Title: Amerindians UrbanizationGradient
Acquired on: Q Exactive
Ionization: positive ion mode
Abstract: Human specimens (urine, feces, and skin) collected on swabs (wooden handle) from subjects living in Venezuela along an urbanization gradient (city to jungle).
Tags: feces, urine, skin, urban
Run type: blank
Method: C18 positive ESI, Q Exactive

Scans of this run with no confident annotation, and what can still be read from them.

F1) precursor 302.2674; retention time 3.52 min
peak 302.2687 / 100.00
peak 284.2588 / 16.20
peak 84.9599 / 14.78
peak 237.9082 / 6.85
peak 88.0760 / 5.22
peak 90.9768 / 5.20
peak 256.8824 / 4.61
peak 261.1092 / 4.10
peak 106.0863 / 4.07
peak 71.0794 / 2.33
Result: Low-mass fragments fit 106.0863 C4H12NO2+, 88.0760 C4H10NO+.

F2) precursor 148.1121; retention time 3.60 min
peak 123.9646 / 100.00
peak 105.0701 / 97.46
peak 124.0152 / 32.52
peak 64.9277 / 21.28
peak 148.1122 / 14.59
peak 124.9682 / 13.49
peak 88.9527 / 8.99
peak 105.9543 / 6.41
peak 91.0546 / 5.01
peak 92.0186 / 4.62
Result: Ion formula C10H14N+; adduct and structure open. Some main peaks are unassigned, so the spectrum may be mixed.

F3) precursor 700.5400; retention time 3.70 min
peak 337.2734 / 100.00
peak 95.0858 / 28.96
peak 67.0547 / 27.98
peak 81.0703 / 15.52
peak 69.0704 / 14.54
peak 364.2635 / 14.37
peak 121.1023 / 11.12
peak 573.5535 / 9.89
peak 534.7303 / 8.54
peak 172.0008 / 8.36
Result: Low-mass fragments fit 95.0858 C7H11+, 81.0703 C6H9+, 69.0704 C5H9+, 67.0547 C5H7+.

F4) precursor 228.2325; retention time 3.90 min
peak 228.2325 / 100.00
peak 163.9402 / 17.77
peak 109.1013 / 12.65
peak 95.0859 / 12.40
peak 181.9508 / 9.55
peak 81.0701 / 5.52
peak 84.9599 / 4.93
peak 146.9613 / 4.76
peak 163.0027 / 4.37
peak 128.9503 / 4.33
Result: Ion formula C14H30NO+; adduct and structure open. This scan alone may not settle the call.

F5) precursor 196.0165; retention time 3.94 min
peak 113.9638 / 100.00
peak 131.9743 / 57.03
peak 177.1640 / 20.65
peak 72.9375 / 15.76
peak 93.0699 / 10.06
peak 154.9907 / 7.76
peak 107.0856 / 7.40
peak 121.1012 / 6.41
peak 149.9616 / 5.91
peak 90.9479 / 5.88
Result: Reads as inorganic or metal-containing ion. Estimated probability 0.80.

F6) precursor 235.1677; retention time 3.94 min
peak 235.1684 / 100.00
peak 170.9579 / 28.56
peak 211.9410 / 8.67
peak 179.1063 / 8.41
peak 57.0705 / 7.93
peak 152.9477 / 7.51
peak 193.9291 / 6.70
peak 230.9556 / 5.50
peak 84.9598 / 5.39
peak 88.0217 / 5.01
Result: Precursor loses C4H8 to 179.1063. Low-mass fragments fit 57.0705 C4H9+.

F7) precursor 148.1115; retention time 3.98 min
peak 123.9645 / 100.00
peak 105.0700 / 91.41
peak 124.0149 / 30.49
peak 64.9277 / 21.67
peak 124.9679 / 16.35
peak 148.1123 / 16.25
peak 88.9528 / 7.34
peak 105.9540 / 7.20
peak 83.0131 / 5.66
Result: Ion formula probably C10H14N+. The call may need more than this one scan. Some main peaks are unassigned, so the spectrum may be mixed.

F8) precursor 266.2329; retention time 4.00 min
peak 59.0496 / 100.00 C3H7O+
peak 57.0705 / 17.75 C4H9+
peak 115.1119 / 15.95 C7H15O+ (loss of C6H17NO3)
peak 234.1492 / 10.66
peak 173.1536 / 6.85 C10H21O2+ (loss of C3H11NO2)
peak 87.0442 / 6.34 C4H7O2+ (loss of C9H25NO2)
peak 249.2066 / 5.76 C13H29O4+ (loss of NH3)
peak 220.9061 / 4.72
peak 81.0701 / 4.50 C6H9+ (loss of C7H23NO4)
peak 117.0908 / 4.28 C6H13O2+ (loss of C7H19NO2)
Result: Tentatively Tri(propylene glycol) butyl ether, CCCCOCC(C)OCC(C)OCC(C)O or a related isomer (C13H28O4, [M+NH4]+). Estimated probability 0.55.
Possible structures for C13H28O4 [M+NH4]+ (probability): Tri(propylene glycol) butyl ether, CCCCOCC(C)OCC(C)OCC(C)O: 0.36; 3-[3-(3-butoxypropoxy)propoxy]propan-1-ol, CCCCOCCCOCCCOCCCO: 0.14; none of these: 0.50

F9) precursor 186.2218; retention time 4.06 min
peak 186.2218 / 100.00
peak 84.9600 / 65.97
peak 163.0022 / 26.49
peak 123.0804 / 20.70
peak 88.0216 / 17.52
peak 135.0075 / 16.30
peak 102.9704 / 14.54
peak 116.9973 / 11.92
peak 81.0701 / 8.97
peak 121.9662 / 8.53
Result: Ion formula probably C12H28N+. The call may need more than this one scan. Some main peaks are unassigned, so the spectrum may be mixed.

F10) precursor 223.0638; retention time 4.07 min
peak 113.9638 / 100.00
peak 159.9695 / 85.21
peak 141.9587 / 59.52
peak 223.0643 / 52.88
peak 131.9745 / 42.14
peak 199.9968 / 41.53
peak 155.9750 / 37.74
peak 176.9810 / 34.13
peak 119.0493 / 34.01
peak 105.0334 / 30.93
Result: Reads as inorganic or metal-containing ion. This scan alone may not settle the call. Estimated probability 0.78.

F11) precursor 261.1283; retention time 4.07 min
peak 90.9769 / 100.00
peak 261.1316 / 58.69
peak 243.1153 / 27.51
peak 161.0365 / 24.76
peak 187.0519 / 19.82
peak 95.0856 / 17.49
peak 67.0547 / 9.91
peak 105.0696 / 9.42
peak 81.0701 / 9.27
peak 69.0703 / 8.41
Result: Low-mass fragments fit 95.0856 C7H11+, 81.0701 C6H9+, 69.0703 C5H9+, 67.0547 C5H7+.

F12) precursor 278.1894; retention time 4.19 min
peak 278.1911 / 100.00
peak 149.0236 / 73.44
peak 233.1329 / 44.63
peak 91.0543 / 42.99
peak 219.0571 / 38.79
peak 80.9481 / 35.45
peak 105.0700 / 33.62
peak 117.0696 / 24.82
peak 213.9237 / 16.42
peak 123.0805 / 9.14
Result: Ion formula C20H24N+; adduct and structure open.

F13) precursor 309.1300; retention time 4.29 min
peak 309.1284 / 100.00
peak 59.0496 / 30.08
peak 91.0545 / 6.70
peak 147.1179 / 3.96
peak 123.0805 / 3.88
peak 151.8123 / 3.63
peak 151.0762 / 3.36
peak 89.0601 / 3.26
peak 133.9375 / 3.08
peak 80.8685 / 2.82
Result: Low-mass fragments fit 151.0762 C9H11O2+, 123.0805 C8H11O+, 91.0545 C7H7+, 89.0601 C4H9O2+, 59.0496 C3H7O+. Ranked ion formulas (unconfirmed): C11H21N2O8+ (65% of fragment height).

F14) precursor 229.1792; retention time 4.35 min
peak 95.0857 / 100.00 C7H11+ (loss of C6H14O3)
peak 229.1803 / 81.31 precursor
peak 81.0701 / 72.36 C6H9+ (loss of C7H16O3)
peak 109.1012 / 38.85 C8H13+ (loss of C5H12O3)
peak 67.0547 / 36.34 C5H7+ (loss of C8H18O3)
peak 93.0700 / 32.95 C7H9+ (loss of C6H16O3)
peak 83.0494 / 30.47 C5H7O+ (loss of C8H18O2)
peak 83.0858 / 28.25 C6H11+ (loss of C7H14O3)
peak 69.0704 / 27.60 C5H9+ (loss of C8H16O3)
peak 211.1260 / 26.39
Result: Ion C13H25O3+, likely [M+H]+ of C13H24O3; structure open. Estimated probability 0.89.

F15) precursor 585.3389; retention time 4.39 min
peak 216.1234 / 100.00 C10H18NO4+
peak 123.1170 / 47.63 C9H15+
peak 371.2180 / 27.83 C18H31N2O6+
peak 202.1073 / 22.12 C9H16NO4+
peak 585.3387 / 19.63 precursor
peak 159.0654 / 19.21 C7H11O4+
peak 81.0701 / 14.83 C6H9+
peak 324.2171 / 10.84 C18H30NO4+
peak 84.0811 / 4.43 C5H10N+
Result: Ion formula probably C29H49N2O10+. Estimated probability 0.58.

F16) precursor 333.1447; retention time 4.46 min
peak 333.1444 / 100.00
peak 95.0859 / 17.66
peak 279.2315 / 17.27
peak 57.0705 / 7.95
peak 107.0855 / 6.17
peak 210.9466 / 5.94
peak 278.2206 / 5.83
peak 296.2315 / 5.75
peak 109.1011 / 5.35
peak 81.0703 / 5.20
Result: Low-mass fragments fit 109.1011 C8H13+, 107.0855 C8H11+, 95.0859 C7H11+, 81.0703 C6H9+, 57.0705 C4H9+.

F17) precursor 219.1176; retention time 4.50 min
peak 219.1174 / 100.00 precursor
peak 91.0543 / 91.16 C7H7+ (loss of C10H8)
peak 172.9525 / 42.80
peak 191.0854 / 29.30 C15H11+ (loss of C2H4)
peak 141.0701 / 19.07 C11H9+ (loss of C6H6)
peak 204.0936 / 17.38 C16H12+•
peak 190.9627 / 15.48
peak 154.9416 / 13.09
peak 178.0778 / 4.95
peak 131.0858 / 4.89 C10H11+ (loss of C7H4)
Result: Ion formula probably C17H15+. Another ion of the same compound would help confirm this. Estimated probability 0.66.

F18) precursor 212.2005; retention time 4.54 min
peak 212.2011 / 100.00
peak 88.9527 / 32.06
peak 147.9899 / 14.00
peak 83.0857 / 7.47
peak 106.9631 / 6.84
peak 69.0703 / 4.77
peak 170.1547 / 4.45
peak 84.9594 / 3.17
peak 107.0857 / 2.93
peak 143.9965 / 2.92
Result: Ion C13H26NO+, likely [M+H]+ of C13H25NO; structure open.

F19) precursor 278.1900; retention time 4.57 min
peak 278.1903 / 100.00 precursor
peak 149.0235 / 68.26
peak 233.1324 / 42.99 C18H17+ (loss of C2H7N)
peak 80.9481 / 40.14
peak 91.0542 / 39.04 C7H7+ (loss of C13H17N)
peak 117.0698 / 32.25 C9H9+ (loss of C11H15N)
peak 105.0700 / 14.12 C8H9+ (loss of C12H15N)
peak 133.0644 / 12.16
peak 231.9346 / 10.53
peak 191.0854 / 9.28 C15H11+ (loss of C5H13N)
Result: Ion formula C20H24N+; adduct and structure open. Class: Dibenzocycloheptenes. Estimated probability 1.00.

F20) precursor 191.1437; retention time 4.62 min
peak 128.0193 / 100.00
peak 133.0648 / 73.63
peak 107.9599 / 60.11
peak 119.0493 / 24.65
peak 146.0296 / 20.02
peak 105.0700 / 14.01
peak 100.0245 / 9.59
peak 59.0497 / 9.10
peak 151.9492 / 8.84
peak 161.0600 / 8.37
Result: Ion formula C13H19O+; adduct and structure open. This scan alone may not settle the call. Some main peaks are unassigned, so the spectrum may be mixed.

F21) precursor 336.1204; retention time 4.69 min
peak 136.0525 / 100.00 C8H8O2+•
peak 336.1208 / 57.67 precursor
peak 124.1122 / 22.79 C8H14N+
peak 123.1169 / 9.90 C9H15+
peak 242.1390 / 8.15
Result: [M+Na]+ of C18H19NO4, probably Coumarin 314, CCOC(=O)c1cc2cc3c4c(c2oc1=O)CCCN4CCC3. Another ion of the same compound would help confirm this. Estimated probability 0.79.

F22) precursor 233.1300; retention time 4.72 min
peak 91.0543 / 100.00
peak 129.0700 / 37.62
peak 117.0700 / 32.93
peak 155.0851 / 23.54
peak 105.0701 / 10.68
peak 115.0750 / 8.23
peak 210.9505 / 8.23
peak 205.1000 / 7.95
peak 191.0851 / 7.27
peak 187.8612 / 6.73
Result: Low-mass fragments fit 155.0851 C12H11+, 129.0700 C10H9+, 117.0700 C9H9+, 105.0701 C8H9+, 91.0543 C7H7+. Ranked ion formulas (unconfirmed): C11H22O3P+ (61% of fragment height).

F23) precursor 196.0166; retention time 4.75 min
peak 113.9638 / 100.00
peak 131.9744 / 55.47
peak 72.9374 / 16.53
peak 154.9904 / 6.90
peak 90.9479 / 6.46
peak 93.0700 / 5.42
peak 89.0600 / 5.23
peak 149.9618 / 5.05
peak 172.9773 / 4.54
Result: Reads as inorganic or metal-containing ion. Estimated probability 0.80.

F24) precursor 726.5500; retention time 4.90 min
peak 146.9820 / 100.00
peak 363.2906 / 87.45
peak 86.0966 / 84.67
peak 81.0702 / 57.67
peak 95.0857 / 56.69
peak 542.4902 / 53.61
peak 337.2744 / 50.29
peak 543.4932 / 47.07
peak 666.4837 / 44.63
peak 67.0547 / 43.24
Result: Low-mass fragments fit 95.0857 C7H11+, 86.0966 C5H12N+, 81.0702 C6H9+, 67.0547 C5H7+.

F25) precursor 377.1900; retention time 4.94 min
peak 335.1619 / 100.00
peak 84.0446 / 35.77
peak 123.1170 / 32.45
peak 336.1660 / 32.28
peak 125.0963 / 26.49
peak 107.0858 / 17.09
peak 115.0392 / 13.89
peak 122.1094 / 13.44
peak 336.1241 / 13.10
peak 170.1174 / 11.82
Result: Low-mass fragments fit 125.0963 C8H13O+, 123.1170 C9H15+, 115.0392 C5H7O3+, 107.0858 C8H11+, 84.0446 C4H6NO+.

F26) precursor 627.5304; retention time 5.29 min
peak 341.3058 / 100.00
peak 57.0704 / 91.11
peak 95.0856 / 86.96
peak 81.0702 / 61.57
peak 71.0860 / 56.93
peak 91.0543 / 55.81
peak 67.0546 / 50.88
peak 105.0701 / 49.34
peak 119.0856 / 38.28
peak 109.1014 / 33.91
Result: Ranked ion formulas (unconfirmed): C36H71N2O6+ (97% of fragment height). Assuming C36H71N2O6+: main product ions: 341.3058 C21H41O3+, 119.0856 C9H11+, 109.1014 C8H13+, 105.0701 C8H9+, 95.0856 C7H11+, 91.0543 C7H7+, 81.0702 C6H9+, 71.0860 C5H11+, 67.0546 C5H7+, 57.0704 C4H9+.

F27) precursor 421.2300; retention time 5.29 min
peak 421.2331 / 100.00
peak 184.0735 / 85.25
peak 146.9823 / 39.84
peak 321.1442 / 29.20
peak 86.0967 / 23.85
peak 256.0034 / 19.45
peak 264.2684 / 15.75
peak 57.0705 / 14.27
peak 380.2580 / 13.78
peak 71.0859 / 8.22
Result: Low-mass fragments fit 86.0967 C5H12N+, 71.0859 C5H11+, 57.0705 C4H9+.

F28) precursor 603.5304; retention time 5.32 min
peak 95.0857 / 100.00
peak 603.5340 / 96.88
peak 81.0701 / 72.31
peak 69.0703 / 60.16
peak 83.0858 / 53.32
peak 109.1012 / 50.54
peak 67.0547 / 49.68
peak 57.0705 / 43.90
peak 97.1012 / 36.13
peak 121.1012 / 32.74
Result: Low-mass fragments fit 121.1012 C9H13+, 109.1012 C8H13+, 97.1012 C7H13+, 95.0857 C7H11+, 83.0858 C6H11+, 81.0701 C6H9+, 69.0703 C5H9+, 67.0547 C5H7+, 57.0705 C4H9+.

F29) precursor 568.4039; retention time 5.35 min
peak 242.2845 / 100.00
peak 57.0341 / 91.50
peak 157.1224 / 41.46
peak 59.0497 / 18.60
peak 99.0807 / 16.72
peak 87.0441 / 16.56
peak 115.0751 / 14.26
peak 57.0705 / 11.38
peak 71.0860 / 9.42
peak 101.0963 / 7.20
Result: Low-mass fragments fit 157.1224 C9H17O2+, 101.0963 C6H13O+, 99.0807 C6H11O+, 87.0441 C4H7O2+, 71.0860 C5H11+, 59.0497 C3H7O+, 57.0705 C4H9+, 57.0341 C3H5O+. Ranked ion formulas (unconfirmed): C32H58NO5S+ (86% of fragment height); C28H58NO10+ (86% of fragment height).

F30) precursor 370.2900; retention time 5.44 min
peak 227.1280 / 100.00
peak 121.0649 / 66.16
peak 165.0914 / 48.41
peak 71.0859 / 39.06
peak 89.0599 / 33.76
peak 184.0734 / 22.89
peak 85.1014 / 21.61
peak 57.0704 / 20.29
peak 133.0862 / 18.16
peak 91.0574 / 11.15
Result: Low-mass fragments fit 133.0862 C6H13O3+, 121.0649 C8H9O+, 89.0599 C4H9O2+, 85.1014 C6H13+, 71.0859 C5H11+, 57.0704 C4H9+.

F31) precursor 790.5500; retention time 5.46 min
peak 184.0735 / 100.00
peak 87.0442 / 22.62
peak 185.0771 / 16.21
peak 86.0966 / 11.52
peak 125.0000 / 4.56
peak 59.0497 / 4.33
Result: Low-mass fragments fit 87.0442 C4H7O2+, 86.0966 C5H12N+.

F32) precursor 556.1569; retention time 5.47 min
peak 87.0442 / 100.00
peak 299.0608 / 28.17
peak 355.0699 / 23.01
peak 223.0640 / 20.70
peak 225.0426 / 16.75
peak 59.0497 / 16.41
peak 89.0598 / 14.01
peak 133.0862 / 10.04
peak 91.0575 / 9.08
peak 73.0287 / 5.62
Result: Reads as siloxane background ion. Estimated probability 0.95.

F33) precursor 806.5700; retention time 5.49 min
peak 184.0735 / 100.00
peak 146.9819 / 86.08 C2H5NaO4P+
peak 86.0966 / 53.08 C5H12N+
peak 623.5009 / 18.92
peak 95.0856 / 11.04 C7H11+
peak 81.0701 / 10.91 C6H9+
peak 67.0548 / 7.24 C5H7+
peak 69.0702 / 7.17 C5H9+
peak 185.0767 / 6.49
peak 83.0856 / 6.44 C6H11+
Result: Ion formula probably C44H82NNaO8P+. Estimated probability 0.88.

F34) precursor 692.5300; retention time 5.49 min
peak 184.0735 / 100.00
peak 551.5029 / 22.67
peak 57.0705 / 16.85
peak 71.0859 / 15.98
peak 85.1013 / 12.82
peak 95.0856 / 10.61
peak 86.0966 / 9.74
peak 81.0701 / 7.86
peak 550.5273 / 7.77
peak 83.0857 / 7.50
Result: Low-mass fragments fit 95.0856 C7H11+, 86.0966 C5H12N+, 85.1013 C6H13+, 83.0857 C6H11+, 81.0701 C6H9+, 71.0859 C5H11+, 57.0705 C4H9+.
